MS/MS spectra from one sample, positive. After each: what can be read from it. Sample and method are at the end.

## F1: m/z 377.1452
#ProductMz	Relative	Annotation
70.0656	35	C4H8N+
72.0812	3
83.1014	4
84.0445	5	C4H6NO+
84.0810	21	C5H10N+
86.0967	18	C5H12N+
120.0812	7	C8H10N+
129.1024	16	C6H13N2O+
186.1023	5	C11H12N3+
214.0980	4
229.0981	4
243.0874	7
244.0956	69
245.0987	4
257.1039	100	C13H13N4O2+ (piece *Cn1c2nc(=O)[nH]c(=O)c-2nc2cc(C)c(C)cc21)
282.0876	13	C15H12N3O3+
360.1197	13	C17H18N3O6+
377.1485	4	C17H21N4O6+ precursor
ID: Likely Riboflavin, Cc1cc2nc3c(=O)[nH]c(=O)nc-3n(CC(O)C(O)C(O)CO)c2cc1C (C17H20N4O6, [M+H]+). Class: Pteridines and derivatives. (p = 0.76). It comes off at 175 s.
Structure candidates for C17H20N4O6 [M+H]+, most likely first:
Riboflavin, Cc1cc2nc3c(=O)[nH]c(=O)nc-3n(CC(O)C(O)C(O)CO)c2cc1C 0.76
something else 0.24

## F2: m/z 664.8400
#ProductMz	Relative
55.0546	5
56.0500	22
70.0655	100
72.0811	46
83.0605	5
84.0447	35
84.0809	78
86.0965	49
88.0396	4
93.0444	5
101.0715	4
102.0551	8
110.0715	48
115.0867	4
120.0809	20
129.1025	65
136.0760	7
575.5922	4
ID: Low-mass fragments fit 136.0760 C8H10NO+, 129.1025 C6H13N2O+, 120.0809 C8H10N+, 110.0715 C5H8N3+, 102.0551 C4H8NO2+, 86.0965 C5H12N+, 84.0809 C5H10N+, 84.0447 C4H6NO+, 83.0605 C4H7N2+, 72.0811 C4H10N+, 70.0655 C4H8N+, 56.0500 C3H6N+, 55.0546 C4H7+. No formula scored well. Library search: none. It comes off at 190 s.

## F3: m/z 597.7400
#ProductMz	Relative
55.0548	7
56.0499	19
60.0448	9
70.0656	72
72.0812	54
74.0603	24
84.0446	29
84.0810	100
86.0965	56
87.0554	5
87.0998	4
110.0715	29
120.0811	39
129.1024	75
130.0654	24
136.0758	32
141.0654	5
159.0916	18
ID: Low-mass fragments fit 159.0916 C10H11N2+, 141.0654 C6H9N2O2+, 136.0758 C8H10NO+, 130.0654 C9H8N+, 129.1024 C6H13N2O+, 120.0811 C8H10N+, 110.0715 C5H8N3+, 87.0554 C3H7N2O+, 86.0965 C5H12N+, 84.0810 C5H10N+, 84.0446 C4H6NO+, 74.0603 C3H8NO+, 72.0812 C4H10N+, 70.0656 C4H8N+, 60.0448 C2H6NO+, 56.0499 C3H6N+, 55.0548 C4H7+. No formula scored well. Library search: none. It comes off at 211 s.

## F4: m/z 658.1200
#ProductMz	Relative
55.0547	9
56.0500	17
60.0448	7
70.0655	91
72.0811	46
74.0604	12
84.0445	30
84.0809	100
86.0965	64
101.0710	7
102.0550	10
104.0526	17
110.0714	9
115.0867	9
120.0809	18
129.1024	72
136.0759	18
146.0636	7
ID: Low-mass fragments fit 136.0759 C8H10NO+, 129.1024 C6H13N2O+, 120.0809 C8H10N+, 115.0867 C5H11N2O+, 110.0714 C5H8N3+, 102.0550 C4H8NO2+, 101.0710 C4H9N2O+, 86.0965 C5H12N+, 84.0809 C5H10N+, 84.0445 C4H6NO+, 74.0604 C3H8NO+, 72.0811 C4H10N+, 70.0655 C4H8N+, 60.0448 C2H6NO+, 56.0500 C3H6N+, 55.0547 C4H7+. No formula scored well. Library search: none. It comes off at 221 s.

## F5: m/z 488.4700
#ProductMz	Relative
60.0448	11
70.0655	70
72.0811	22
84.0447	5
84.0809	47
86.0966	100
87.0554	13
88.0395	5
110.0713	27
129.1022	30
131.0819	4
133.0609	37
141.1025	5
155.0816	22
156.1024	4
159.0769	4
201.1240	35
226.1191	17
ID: Low-mass fragments fit 155.0816 C7H11N2O2+, 141.1025 C7H13N2O+, 129.1022 C6H13N2O+, 110.0713 C5H8N3+, 87.0554 C3H7N2O+, 86.0966 C5H12N+, 84.0809 C5H10N+, 72.0811 C4H10N+, 70.0655 C4H8N+, 60.0448 C2H6NO+. No formula scored well. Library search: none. It comes off at 222 s.

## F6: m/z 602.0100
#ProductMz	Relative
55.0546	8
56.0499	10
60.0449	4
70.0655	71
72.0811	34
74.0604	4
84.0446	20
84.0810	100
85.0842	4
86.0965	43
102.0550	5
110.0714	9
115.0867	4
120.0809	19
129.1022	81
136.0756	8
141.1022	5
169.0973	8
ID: Low-mass fragments fit 169.0973 C8H13N2O2+, 129.1022 C6H13N2O+, 120.0809 C8H10N+, 110.0714 C5H8N3+, 86.0965 C5H12N+, 84.0810 C5H10N+, 84.0446 C4H6NO+, 72.0811 C4H10N+, 70.0655 C4H8N+, 56.0499 C3H6N+, 55.0546 C4H7+. No formula scored well. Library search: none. It comes off at 224 s.

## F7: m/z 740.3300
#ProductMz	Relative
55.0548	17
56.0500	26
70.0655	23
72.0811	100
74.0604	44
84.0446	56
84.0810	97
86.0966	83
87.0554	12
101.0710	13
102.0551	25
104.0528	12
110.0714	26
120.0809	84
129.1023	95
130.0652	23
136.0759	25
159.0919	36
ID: Low-mass fragments fit 159.0919 C10H11N2+, 136.0759 C8H10NO+, 130.0652 C9H8N+, 129.1023 C6H13N2O+, 120.0809 C8H10N+, 110.0714 C5H8N3+, 102.0551 C4H8NO2+, 101.0710 C4H9N2O+, 87.0554 C3H7N2O+, 86.0966 C5H12N+, 84.0810 C5H10N+, 84.0446 C4H6NO+, 74.0604 C3H8NO+, 72.0811 C4H10N+, 70.0655 C4H8N+, 56.0500 C3H6N+, 55.0548 C4H7+. No formula scored well. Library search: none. It comes off at 235 s.

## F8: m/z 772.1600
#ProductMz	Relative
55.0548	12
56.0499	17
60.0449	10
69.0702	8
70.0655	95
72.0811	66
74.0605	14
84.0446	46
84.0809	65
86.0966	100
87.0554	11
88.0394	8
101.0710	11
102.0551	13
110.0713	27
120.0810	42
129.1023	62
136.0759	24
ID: Low-mass fragments fit 136.0759 C8H10NO+, 129.1023 C6H13N2O+, 120.0810 C8H10N+, 110.0713 C5H8N3+, 102.0551 C4H8NO2+, 101.0710 C4H9N2O+, 88.0394 C3H6NO2+, 87.0554 C3H7N2O+, 86.0966 C5H12N+, 84.0809 C5H10N+, 84.0446 C4H6NO+, 74.0605 C3H8NO+, 72.0811 C4H10N+, 70.0655 C4H8N+, 69.0702 C5H9+, 60.0449 C2H6NO+, 56.0499 C3H6N+, 55.0548 C4H7+. No formula scored well. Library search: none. It comes off at 251 s.

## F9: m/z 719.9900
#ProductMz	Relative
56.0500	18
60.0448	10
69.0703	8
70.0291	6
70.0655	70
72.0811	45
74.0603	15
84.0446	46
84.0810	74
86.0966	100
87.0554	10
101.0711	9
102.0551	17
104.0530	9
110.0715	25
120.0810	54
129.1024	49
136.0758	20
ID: Low-mass fragments fit 136.0758 C8H10NO+, 129.1024 C6H13N2O+, 120.0810 C8H10N+, 110.0715 C5H8N3+, 102.0551 C4H8NO2+, 101.0711 C4H9N2O+, 87.0554 C3H7N2O+, 86.0966 C5H12N+, 84.0810 C5H10N+, 84.0446 C4H6NO+, 74.0603 C3H8NO+, 72.0811 C4H10N+, 70.0655 C4H8N+, 70.0291 C3H4NO+, 69.0703 C5H9+, 60.0448 C2H6NO+, 56.0500 C3H6N+. No formula scored well. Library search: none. It comes off at 252 s.

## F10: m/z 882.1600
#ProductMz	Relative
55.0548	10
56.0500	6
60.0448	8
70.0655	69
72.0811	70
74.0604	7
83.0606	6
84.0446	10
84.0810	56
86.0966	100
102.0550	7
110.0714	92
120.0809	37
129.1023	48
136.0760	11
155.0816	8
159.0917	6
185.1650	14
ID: Low-mass fragments fit 159.0917 C10H11N2+, 155.0816 C7H11N2O2+, 136.0760 C8H10NO+, 129.1023 C6H13N2O+, 120.0809 C8H10N+, 110.0714 C5H8N3+, 102.0550 C4H8NO2+, 86.0966 C5H12N+, 84.0810 C5H10N+, 84.0446 C4H6NO+, 83.0606 C4H7N2+, 74.0604 C3H8NO+, 72.0811 C4H10N+, 70.0655 C4H8N+, 60.0448 C2H6NO+, 56.0500 C3H6N+, 55.0548 C4H7+. No formula scored well. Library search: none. It comes off at 261 s.

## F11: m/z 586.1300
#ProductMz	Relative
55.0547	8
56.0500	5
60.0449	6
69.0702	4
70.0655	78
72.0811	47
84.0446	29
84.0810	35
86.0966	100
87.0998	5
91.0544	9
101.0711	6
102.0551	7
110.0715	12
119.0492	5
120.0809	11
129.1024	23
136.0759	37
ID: Low-mass fragments fit 136.0759 C8H10NO+, 129.1024 C6H13N2O+, 120.0809 C8H10N+, 110.0715 C5H8N3+, 102.0551 C4H8NO2+, 101.0711 C4H9N2O+, 91.0544 C7H7+, 86.0966 C5H12N+, 84.0810 C5H10N+, 84.0446 C4H6NO+, 72.0811 C4H10N+, 70.0655 C4H8N+, 60.0449 C2H6NO+, 56.0500 C3H6N+, 55.0547 C4H7+. Tentative formulas, best first: C26H24N3O13+, score 0.22. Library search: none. It comes off at 262 s.

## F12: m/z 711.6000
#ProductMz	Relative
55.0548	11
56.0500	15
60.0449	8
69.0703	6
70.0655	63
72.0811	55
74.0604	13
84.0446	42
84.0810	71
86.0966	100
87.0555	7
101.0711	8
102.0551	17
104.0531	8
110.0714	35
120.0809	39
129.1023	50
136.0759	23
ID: Low-mass fragments fit 136.0759 C8H10NO+, 129.1023 C6H13N2O+, 120.0809 C8H10N+, 110.0714 C5H8N3+, 102.0551 C4H8NO2+, 101.0711 C4H9N2O+, 87.0555 C3H7N2O+, 86.0966 C5H12N+, 84.0810 C5H10N+, 84.0446 C4H6NO+, 74.0604 C3H8NO+, 72.0811 C4H10N+, 70.0655 C4H8N+, 69.0703 C5H9+, 60.0449 C2H6NO+, 56.0500 C3H6N+, 55.0548 C4H7+. Tentative formulas, best first: C40H79N4O6+, score 0.15. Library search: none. It comes off at 265 s.

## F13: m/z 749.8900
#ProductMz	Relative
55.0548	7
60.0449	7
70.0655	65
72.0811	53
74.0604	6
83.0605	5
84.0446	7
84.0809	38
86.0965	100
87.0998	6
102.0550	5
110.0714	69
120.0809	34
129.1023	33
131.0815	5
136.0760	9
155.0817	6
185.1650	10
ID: Low-mass fragments fit 155.0817 C7H11N2O2+, 136.0760 C8H10NO+, 129.1023 C6H13N2O+, 120.0809 C8H10N+, 110.0714 C5H8N3+, 102.0550 C4H8NO2+, 86.0965 C5H12N+, 84.0809 C5H10N+, 84.0446 C4H6NO+, 83.0605 C4H7N2+, 74.0604 C3H8NO+, 72.0811 C4H10N+, 70.0655 C4H8N+, 60.0449 C2H6NO+, 55.0548 C4H7+. No formula scored well. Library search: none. It comes off at 265 s.

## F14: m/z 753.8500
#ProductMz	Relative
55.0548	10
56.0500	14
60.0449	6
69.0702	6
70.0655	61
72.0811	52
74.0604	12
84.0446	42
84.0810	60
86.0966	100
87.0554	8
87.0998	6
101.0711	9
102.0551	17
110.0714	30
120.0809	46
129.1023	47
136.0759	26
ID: Low-mass fragments fit 136.0759 C8H10NO+, 129.1023 C6H13N2O+, 120.0809 C8H10N+, 110.0714 C5H8N3+, 102.0551 C4H8NO2+, 101.0711 C4H9N2O+, 87.0554 C3H7N2O+, 86.0966 C5H12N+, 84.0810 C5H10N+, 84.0446 C4H6NO+, 74.0604 C3H8NO+, 72.0811 C4H10N+, 70.0655 C4H8N+, 69.0702 C5H9+, 60.0449 C2H6NO+, 56.0500 C3H6N+, 55.0548 C4H7+. No formula scored well. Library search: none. It comes off at 270 s.

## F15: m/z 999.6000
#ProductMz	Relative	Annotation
55.0548	11	C4H7+
56.0501	10	C3H6N+
60.0449	8	C2H6NO+
70.0655	80	C4H8N+
72.0811	61	C4H10N+
74.0604	11	C3H8NO+
84.0446	24	C4H6NO+
84.0810	58	C5H10N+
86.0966	100	C5H12N+
87.1000	6
101.0710	9	C4H9N2O+
102.0553	9	C4H8NO2+
110.0714	60
120.0808	42	C8H10N+
129.1023	52	C6H13N2O+
136.0758	15	C8H10NO+
159.0918	10	C10H11N2+
185.1647	9	C10H21N2O+
ID: Ion formula probably C52H91N2O12S2+. This ion alone may not settle the call. (p = 0.84). It comes off at 275 s.

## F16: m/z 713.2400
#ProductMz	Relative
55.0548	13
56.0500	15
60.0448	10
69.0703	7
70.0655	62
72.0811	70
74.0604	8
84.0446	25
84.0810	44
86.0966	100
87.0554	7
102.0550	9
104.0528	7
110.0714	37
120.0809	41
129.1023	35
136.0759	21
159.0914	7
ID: Low-mass fragments fit 159.0914 C10H11N2+, 136.0759 C8H10NO+, 129.1023 C6H13N2O+, 120.0809 C8H10N+, 110.0714 C5H8N3+, 102.0550 C4H8NO2+, 87.0554 C3H7N2O+, 86.0966 C5H12N+, 84.0810 C5H10N+, 84.0446 C4H6NO+, 74.0604 C3H8NO+, 72.0811 C4H10N+, 70.0655 C4H8N+, 69.0703 C5H9+, 60.0448 C2H6NO+, 56.0500 C3H6N+, 55.0548 C4H7+. Tentative formulas, best first: C31H41N2O17+, score 0.34. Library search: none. It comes off at 277 s.

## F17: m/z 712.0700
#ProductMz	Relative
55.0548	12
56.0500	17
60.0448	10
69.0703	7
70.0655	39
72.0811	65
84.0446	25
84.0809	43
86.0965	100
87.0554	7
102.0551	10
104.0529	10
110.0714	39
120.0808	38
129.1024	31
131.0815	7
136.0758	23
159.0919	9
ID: Low-mass fragments fit 159.0919 C10H11N2+, 136.0758 C8H10NO+, 131.0815 C5H11N2O2+, 129.1024 C6H13N2O+, 120.0808 C8H10N+, 110.0714 C5H8N3+, 102.0551 C4H8NO2+, 87.0554 C3H7N2O+, 86.0965 C5H12N+, 84.0809 C5H10N+, 84.0446 C4H6NO+, 72.0811 C4H10N+, 70.0655 C4H8N+, 69.0703 C5H9+, 60.0448 C2H6NO+, 56.0500 C3H6N+, 55.0548 C4H7+. No formula scored well. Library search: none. It comes off at 286 s.

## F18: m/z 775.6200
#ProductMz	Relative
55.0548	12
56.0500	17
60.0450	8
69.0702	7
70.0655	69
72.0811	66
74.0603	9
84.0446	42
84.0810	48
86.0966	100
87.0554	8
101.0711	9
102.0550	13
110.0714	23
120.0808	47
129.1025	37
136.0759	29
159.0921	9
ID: Low-mass fragments fit 159.0921 C10H11N2+, 136.0759 C8H10NO+, 129.1025 C6H13N2O+, 120.0808 C8H10N+, 110.0714 C5H8N3+, 102.0550 C4H8NO2+, 101.0711 C4H9N2O+, 87.0554 C3H7N2O+, 86.0966 C5H12N+, 84.0810 C5H10N+, 84.0446 C4H6NO+, 74.0603 C3H8NO+, 72.0811 C4H10N+, 70.0655 C4H8N+, 69.0702 C5H9+, 60.0450 C2H6NO+, 56.0500 C3H6N+, 55.0548 C4H7+. No formula scored well. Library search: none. It comes off at 286 s.

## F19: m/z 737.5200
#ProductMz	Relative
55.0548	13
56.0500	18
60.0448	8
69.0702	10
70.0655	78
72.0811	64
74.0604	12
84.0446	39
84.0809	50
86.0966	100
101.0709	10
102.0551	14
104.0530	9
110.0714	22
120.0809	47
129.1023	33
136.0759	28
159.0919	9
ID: Low-mass fragments fit 159.0919 C10H11N2+, 136.0759 C8H10NO+, 129.1023 C6H13N2O+, 120.0809 C8H10N+, 110.0714 C5H8N3+, 102.0551 C4H8NO2+, 101.0709 C4H9N2O+, 86.0966 C5H12N+, 84.0809 C5H10N+, 84.0446 C4H6NO+, 74.0604 C3H8NO+, 72.0811 C4H10N+, 70.0655 C4H8N+, 69.0702 C5H9+, 60.0448 C2H6NO+, 56.0500 C3H6N+, 55.0548 C4H7+. No formula scored well. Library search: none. It comes off at 288 s.

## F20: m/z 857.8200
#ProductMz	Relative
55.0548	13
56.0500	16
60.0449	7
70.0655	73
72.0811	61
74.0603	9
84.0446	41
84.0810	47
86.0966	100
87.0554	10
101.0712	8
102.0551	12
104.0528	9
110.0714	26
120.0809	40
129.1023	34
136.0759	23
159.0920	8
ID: Low-mass fragments fit 159.0920 C10H11N2+, 136.0759 C8H10NO+, 129.1023 C6H13N2O+, 120.0809 C8H10N+, 110.0714 C5H8N3+, 102.0551 C4H8NO2+, 101.0712 C4H9N2O+, 87.0554 C3H7N2O+, 86.0966 C5H12N+, 84.0810 C5H10N+, 84.0446 C4H6NO+, 74.0603 C3H8NO+, 72.0811 C4H10N+, 70.0655 C4H8N+, 60.0449 C2H6NO+, 56.0500 C3H6N+, 55.0548 C4H7+. No formula scored well. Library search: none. It comes off at 296 s.

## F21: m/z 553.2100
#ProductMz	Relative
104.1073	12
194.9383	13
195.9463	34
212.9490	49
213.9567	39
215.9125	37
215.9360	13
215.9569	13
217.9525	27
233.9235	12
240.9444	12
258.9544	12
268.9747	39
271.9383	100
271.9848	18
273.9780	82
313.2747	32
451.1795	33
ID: Low-mass fragments fit 104.1073 C5H14NO+. No formula scored well. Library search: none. It comes off at 370 s.

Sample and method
Source: Mus musculus
MS platform: Q Exactive
Preparation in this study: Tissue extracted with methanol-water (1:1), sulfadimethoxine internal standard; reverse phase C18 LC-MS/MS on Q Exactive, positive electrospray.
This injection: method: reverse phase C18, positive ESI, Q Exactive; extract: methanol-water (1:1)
Data set: ABX 3D Mouse Plates 1-16
Repository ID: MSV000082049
